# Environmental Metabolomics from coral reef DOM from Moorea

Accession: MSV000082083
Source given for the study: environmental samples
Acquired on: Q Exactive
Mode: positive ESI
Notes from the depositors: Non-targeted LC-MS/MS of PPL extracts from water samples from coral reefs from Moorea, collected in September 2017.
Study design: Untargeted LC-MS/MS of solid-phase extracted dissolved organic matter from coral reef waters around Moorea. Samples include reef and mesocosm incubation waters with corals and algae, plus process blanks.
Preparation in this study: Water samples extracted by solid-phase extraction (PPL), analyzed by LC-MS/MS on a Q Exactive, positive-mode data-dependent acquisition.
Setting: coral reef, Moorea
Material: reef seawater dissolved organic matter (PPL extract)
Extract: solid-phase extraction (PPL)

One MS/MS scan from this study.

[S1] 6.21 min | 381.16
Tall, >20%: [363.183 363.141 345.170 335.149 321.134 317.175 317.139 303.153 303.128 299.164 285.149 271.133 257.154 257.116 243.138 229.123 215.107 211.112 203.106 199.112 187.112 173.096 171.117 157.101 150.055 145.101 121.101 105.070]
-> Reads as calcium adduct ion (CaC15H32NO5Cl+).
